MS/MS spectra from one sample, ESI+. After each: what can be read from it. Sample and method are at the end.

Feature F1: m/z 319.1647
106.0619 5
111.0797 4
113.0579 4
117.0685 3
123.0448 4
123.0777 3
124.0736 5
125.0588 4
132.0789 6
134.0591 24 C8H8NO+
135.0675 9
136.0716 6
139.0035 4
145.0661 3
147.0716 3
148.0751 100 C9H10NO+
149.0803 8
161.0609 4
166.0854 58 C9H12NO2+
167.0891 8
176.0700 15 C10H10NO2+
178.0844 3
190.0855 3
194.0807 53 C10H12NO3+
195.0818 7
196.0898 3
216.1007 5 C13H14NO2+
218.1197 3
229.1391 3
230.1179 4
242.0529 4
257.1261 4 C15H17N2O2+ loss of C2H6O2
258.1119 7
259.1135 4
259.1433 6 C15H19N2O2+ loss of C2H4O2
301.1581 3
Result: Likely formula C17H22N2O4 ([M+H]+, ion C17H23N2O4+). Confidence 0.85. Retention 4.3 min.

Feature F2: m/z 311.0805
92.0486 19 C6H6N+
93.0548 2
108.0435 38 C6H6NO+
109.0466 3
110.0587 1
124.0495 1
125.0577 1
126.0656 1
127.0497 4 C5H7N2O2+
141.0527 4
154.0604 11 C6H8N3O2+
155.0675 7
156.0106 37 C6H6NO2S+
156.0759 100 C6H10N3O2+
157.0137 3
157.0474 2
157.0786 7
158.0059 1
173.0575 9
174.0608 1
218.0223 9 C6H8N3O4S+ loss of C6H7N
230.0793 4
236.0326 1
245.1029 12
246.1056 1
311.0797 17 C12H15N4O4S+ (precursor)
Result: [M+H]+ of C12H14N4O4S, probably Sulfadimethoxine, COc1cc(NS(=O)(=O)c2ccc(N)cc2)nc(OC)n1. Class: Benzene and substituted derivatives. Confidence 0.79. Retention 4.4 min.
Chance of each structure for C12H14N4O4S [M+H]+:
  Sulfadimethoxine, COc1cc(NS(=O)(=O)c2ccc(N)cc2)nc(OC)n1 0.79
  sulphamoprine, COc1cc(OC)nc(NS(=O)(=O)c2ccc(N)cc2)n1 0.09
  Sulfadoxine, COc1ncnc(NS(=O)(=O)c2ccc(N)cc2)c1OC 0.05
  something else 0.07

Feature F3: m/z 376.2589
84.0806 7 C5H10N+
99.0423 5
109.0974 6
123.0801 8
126.0916 8
130.0624 6
137.0965 9
139.0067 6
145.0626 5
155.0600 7 C10H7N2+
156.0783 5
158.0696 6 C9H8N3+
168.0990 15
174.1303 19
180.0991 9
216.1403 7
217.1370 6
231.1008 7 C14H15O3+
234.1482 100 C14H20NO2+
235.1504 27
251.1805 6
258.1083 6
271.1006 7
272.1002 6
275.1746 8 C16H23N2O2+
299.2099 8 C19H27N2O+ loss of C2H7NO2
314.1114 23
356.1209 6
359.2317 9
376.2639 7
Result: Likely formula C21H33N3O3 ([M+H]+, ion C21H34N3O3+). This scan alone may not settle the call. Confidence 0.87. Retention 4.4 min.

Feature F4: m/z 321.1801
83.0849 16 C6H11+
105.0685 4
107.0682 2
108.0796 81 C7H10N+
109.0627 2
109.0821 5
122.0963 5 C8H12N+
123.0786 2
126.0907 27 C7H12NO+
132.0819 2
134.0604 2
134.0956 5 C9H12N+
135.0771 2
136.0746 84 C8H10NO+
137.0786 8
148.0732 6
150.0908 100 C9H12NO+
151.0935 8
157.0161 2
166.0844 6 C9H12NO2+
168.1012 85 C9H14NO2+
169.1041 9
178.0852 44 C10H12NO2+
179.0876 3
193.0779 2
194.0827 6
196.0951 25 C10H14NO3+
209.0781 3
233.1634 9 C14H21N2O+ loss of C3H4O3
234.1624 3
261.1566 3
263.1287 2
275.1782 5
276.1785 3
285.1546 2
303.1649 3
Result: Likely formula C17H24N2O4 ([M+H]+, ion C17H25N2O4+). Confidence 0.89. Retention 4.5 min.

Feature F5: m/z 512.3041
112.0740 25 C6H10NO+
121.0637 10 C8H9O+
123.0382 8
137.0577 12
161.1322 13 C12H17+
179.1082 7 C8H19O2S+
180.1019 11
182.0831 8 C6H16NO3S+
209.0790 13
223.0914 8
239.0856 8
249.1118 8
253.1030 9 C17H17S+
255.1198 7
255.2117 11 C16H31S+
261.1169 7
265.0994 7
267.1187 20 C18H19S+
269.1336 9 C18H21S+
279.1191 13 C19H19S+
293.1390 9 C13H25O5S+
295.1238 7
295.1591 7
309.1682 7 C17H25O5+
311.1503 20 C13H27O6S+
353.1757 34 C19H29O4S+
396.3271 100 C24H46NOS+
397.3297 35
414.3350 63 C27H44NO2+ loss of H2O4S
415.3370 28
494.2940 100
495.2951 35
496.2928 12
510.1796 8
510.2937 12
512.2986 16
Result: Best ion formula, uncertain: C27H46NO6S+. This scan alone may not settle the call. Confidence 0.81. Retention 4.5 min.

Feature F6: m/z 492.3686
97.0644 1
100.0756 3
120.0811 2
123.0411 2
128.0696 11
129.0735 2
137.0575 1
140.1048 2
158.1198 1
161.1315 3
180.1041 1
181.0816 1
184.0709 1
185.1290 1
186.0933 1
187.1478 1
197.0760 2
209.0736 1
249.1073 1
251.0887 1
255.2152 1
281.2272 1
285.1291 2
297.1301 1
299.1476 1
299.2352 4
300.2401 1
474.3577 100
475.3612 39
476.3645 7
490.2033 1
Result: Best ion formula, uncertain: C29H50NO5+. This scan alone may not settle the call. Retention 4.5 min.

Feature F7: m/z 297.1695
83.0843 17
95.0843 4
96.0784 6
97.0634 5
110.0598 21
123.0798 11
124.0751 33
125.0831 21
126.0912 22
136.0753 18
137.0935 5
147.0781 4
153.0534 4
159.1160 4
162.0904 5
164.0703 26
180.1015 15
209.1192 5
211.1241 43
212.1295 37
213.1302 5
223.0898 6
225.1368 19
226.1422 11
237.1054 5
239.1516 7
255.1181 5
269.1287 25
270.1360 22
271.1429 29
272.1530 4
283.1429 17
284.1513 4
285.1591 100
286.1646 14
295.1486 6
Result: Fragments with one fitting formula: 124.0751 C7H10NO+, 110.0598 C6H8NO+. Retention 4.7 min.

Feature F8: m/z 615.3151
123.0414 5
137.0583 4
148.0751 8 C9H10NO+
180.1033 3
181.0822 7
190.0855 9 C11H12NO2+
202.0824 21 C10H13NNaO2+
209.0794 8
223.0914 5 C7H15N2O6+
237.1120 4
239.0757 4 C9H11N4O4+
267.1209 5
281.1370 5
281.1578 5
313.1550 18
315.1649 11
321.1512 4 C13H22N4NaO4+
323.1398 3
325.1512 23
326.1500 7 C21H21NNaO+
327.1695 11 C22H24NaO+
341.1597 4 C21H22N2NaO+
365.1457 47 C19H22N2NaO4+
366.1549 32 C22H21N3NaO+
367.1607 16 C19H24N2NaO4+
368.1584 4
469.2426 4
474.3633 4
490.2324 44
491.2408 27
492.2448 26
493.2534 6
571.3235 4
613.2437 3
613.2986 20
615.3149 100 C33H44N4NaO6+ (precursor)
Result: Tentatively Urobilinogen, CCC1=C(C)C(Cc2[nH]c(Cc3[nH]c(CC4NC(=O)C(C)=C4CC)c(C)c3CCC(=O)O)c(CCC(=O)O)c2C)NC1=O (C33H44N4O6, [M+Na]+). Class: Tetrapyrroles and derivatives. Confidence 0.59. Retention 4.7 min.
Chance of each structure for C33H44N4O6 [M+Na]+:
  Urobilinogen, CCC1=C(C)C(Cc2[nH]c(Cc3[nH]c(CC4NC(=O)C(C)=C4CC)c(C)c3CCC(=O)O)c(CCC(=O)O)c2C)NC1=O 0.59
  CCC1=C(C)C(Cc2[nH]c(Cc3[nH]c(CC4NC(=O)C(CC)=C4C)c(C)c3CCC(=O)O)c(CCC(=O)O)c2C)NC1=O 0.05
  something else 0.36

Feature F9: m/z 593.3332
126.0909 2
166.0858 3
180.1012 2
271.1441 2
285.1601 2
303.1696 2
325.1548 1
343.1652 94 C22H21N3O+•
344.1722 100
345.1794 66 C19H25N2O4+
346.1826 11
466.2335 4
467.2402 4
468.2491 15 C31H34NO3+
469.2558 15 C28H37O6+
470.2647 91
471.2681 21
472.2707 2
591.3176 10
593.3331 27 C33H45N4O6+ (precursor)
Result: Likely formula C33H44N4O6 ([M+H]+, ion C33H45N4O6+). Class: Tetrapyrroles and derivatives. Confidence 0.98. Retention 4.7 min.
Chance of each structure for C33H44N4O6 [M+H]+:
  Urobilinogen, CCC1=C(C)C(Cc2[nH]c(Cc3[nH]c(CC4NC(=O)C(C)=C4CC)c(C)c3CCC(=O)O)c(CCC(=O)O)c2C)NC1=O 0.49
  CCC1=C(C)C(Cc2[nH]c(Cc3[nH]c(CC4NC(=O)C(CC)=C4C)c(C)c3CCC(=O)O)c(CCC(=O)O)c2C)NC1=O 0.03
  CCC=C(C)C(Cc1[nH]c(C=C2N=C(CC3NC(=O)C(C)=C3CC)C(C)=C2CCC(=O)O)c(CCC(=O)O)c1C)NC=O 0.03
  something else 0.45

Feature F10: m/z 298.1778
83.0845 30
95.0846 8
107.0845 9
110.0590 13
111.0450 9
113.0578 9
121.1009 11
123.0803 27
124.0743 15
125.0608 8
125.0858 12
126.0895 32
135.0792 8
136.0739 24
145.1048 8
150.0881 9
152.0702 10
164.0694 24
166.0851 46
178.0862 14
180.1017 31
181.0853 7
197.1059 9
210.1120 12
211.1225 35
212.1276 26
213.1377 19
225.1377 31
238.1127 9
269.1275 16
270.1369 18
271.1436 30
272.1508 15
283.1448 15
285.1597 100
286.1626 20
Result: Fragments with one fitting formula: 166.0851 C9H12NO2+, 135.0792 C9H11O+, 110.0590 C6H8NO+, 107.0845 C8H11+, 95.0846 C7H11+. Retention 4.7 min.

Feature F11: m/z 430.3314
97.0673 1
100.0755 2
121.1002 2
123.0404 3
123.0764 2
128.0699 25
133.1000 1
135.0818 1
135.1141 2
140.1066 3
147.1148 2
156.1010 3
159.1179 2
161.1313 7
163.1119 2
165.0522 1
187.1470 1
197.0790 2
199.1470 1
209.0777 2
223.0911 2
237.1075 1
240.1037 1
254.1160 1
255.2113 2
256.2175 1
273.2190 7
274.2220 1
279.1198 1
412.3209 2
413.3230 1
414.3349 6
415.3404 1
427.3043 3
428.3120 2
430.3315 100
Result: Ranked ion formulas (unconfirmed): C27H44NO3+, score 0.93. Top candidate: [M+H]+ of C27H43NO3. Under C27H44NO3+: fragment formulas: 273.2190 C19H29O+, 199.1470 C15H19+, 187.1470 C14H19+, 161.1313 C12H17+, 156.1010 C8H14NO2+, 140.1066 C8H14NO+, 133.1000 C10H13+, 128.0699 C6H10NO2+, 100.0755 C5H10NO+. Retention 4.8 min.

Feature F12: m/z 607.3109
99.0429 4
124.0718 5
137.0571 5
165.0537 4 C9H9O3+
179.1031 4
180.1015 100 C10H14NO2+
181.0827 7
181.1047 8
182.0796 4 C9H12NO3+
195.0956 4
197.0784 6
209.0786 4
211.0958 6
239.1242 5
255.1197 5
269.1345 3
271.1138 5
293.1348 3
301.1543 9
303.1698 51
304.1742 8
309.1645 4
313.1176 4
313.1582 5
315.1329 6
317.1505 32 C20H19N3O+•
318.1540 8
319.1681 3
323.1497 4
329.1569 9 C16H25O7+
341.1552 4
345.1437 5
482.2292 7 C31H32NO4+
484.2399 5 C26H34N3O6+
605.2859 6
607.3090 5 C33H43N4O7+ (precursor)
Result: Likely formula C33H42N4O7 ([M+H]+, ion C33H43N4O7+). Confidence 0.72. Retention 4.9 min.

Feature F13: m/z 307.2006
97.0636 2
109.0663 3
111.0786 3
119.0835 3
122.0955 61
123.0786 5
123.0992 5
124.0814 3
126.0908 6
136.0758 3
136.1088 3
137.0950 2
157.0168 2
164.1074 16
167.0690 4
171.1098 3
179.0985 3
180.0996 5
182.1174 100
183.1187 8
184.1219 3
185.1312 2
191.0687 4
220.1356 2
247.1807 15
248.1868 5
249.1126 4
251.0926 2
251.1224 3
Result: Fragments with one fitting formula: 126.0908 C7H12NO+, 122.0955 C8H12N+. Retention 4.9 min.

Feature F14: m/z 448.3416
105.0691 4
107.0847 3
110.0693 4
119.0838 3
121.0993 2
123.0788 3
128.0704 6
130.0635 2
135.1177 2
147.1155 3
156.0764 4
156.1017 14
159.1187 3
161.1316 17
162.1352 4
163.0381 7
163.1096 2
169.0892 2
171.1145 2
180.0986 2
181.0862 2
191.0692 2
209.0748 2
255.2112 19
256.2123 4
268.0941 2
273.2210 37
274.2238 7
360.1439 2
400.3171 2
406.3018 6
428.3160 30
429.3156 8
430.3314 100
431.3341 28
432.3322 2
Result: Composition C27H46NO4+; not identified further. This scan alone may not settle the call. Retention 4.9 min.

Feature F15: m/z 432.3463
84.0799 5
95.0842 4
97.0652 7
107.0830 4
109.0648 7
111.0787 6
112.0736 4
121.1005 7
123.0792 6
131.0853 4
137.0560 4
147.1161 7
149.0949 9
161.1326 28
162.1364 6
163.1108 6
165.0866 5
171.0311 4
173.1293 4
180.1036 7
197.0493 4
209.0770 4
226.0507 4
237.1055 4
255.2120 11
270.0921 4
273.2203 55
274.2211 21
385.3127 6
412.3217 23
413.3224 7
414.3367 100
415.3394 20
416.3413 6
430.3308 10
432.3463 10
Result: Composition C27H46NO3+; not identified further. This scan alone may not settle the call. Retention 5.0 min.

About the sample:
Organism listed for the study: Homo sapiens
Mass spectrometer: maXis
Extract: ethanol
Method: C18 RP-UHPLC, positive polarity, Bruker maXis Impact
Project: CIAO C18-LC-MS/MS Positive Polarity
